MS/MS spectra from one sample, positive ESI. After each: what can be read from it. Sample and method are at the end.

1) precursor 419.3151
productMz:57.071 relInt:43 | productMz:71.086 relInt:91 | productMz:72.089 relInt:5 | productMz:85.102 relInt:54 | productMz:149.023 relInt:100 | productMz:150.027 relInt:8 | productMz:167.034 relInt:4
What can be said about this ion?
Fragments with one fitting formula: 149.023 C8H5O3+, 85.102 C6H13+. Possible markers: 149.023 (phthalate). No confident formula. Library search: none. RT = 7.6 min

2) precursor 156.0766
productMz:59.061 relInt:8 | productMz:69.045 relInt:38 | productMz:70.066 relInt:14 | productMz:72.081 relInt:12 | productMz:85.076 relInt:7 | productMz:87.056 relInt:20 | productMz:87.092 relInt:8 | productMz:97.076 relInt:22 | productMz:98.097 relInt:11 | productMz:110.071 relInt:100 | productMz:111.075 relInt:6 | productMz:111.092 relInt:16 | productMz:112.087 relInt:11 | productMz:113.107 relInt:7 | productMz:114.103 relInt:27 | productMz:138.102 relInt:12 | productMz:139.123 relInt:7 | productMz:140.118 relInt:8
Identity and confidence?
[M+H]+ of C6H9N3O2; best candidate, uncertain: histidine, NC(Cc1c[nH]cn1)C(=O)O. Estimated probability 0.63. RT = 7.7 min.
Ranked candidates for C6H9N3O2 [M+H]+: histidine, NC(Cc1c[nH]cn1)C(=O)O 0.63 | not listed 0.37
Peaks: 112.087 C5H10N3+ (loss of CO2) | 110.071 C5H8N3+ (loss of CH2O2) | 97.076 C5H9N2+ (loss of CHNO2) | 87.056 C3H7N2O+ (loss of C3H3NO) | 85.076 C4H9N2+ (loss of C2HNO2) | 72.081 C4H10N+ (loss of C2N2O2) | 70.066 C4H8N+ (loss of C2H2N2O2) | 69.045 C3H5N2+ (loss of C3H5NO2) | 59.061 C2H7N2+ (loss of C4H3NO2)

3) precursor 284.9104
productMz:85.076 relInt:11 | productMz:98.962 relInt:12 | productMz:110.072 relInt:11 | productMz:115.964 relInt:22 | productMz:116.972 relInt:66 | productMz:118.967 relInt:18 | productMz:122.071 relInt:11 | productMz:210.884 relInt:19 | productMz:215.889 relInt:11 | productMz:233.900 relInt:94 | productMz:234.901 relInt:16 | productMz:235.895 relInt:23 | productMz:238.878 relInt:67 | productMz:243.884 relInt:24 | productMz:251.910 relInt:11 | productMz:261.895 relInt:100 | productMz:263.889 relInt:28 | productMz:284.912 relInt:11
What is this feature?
Reads as inorganic or metal-containing ion. A better scan would help confirm this. Estimated probability 0.78. RT = 7.7 min

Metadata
Species: Homo sapiens
Acquired on: Q Exactive
Study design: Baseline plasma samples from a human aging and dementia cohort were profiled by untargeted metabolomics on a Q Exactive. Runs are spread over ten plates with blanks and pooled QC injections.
Material: blood plasma
Data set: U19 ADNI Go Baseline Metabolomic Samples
Tags: plasma
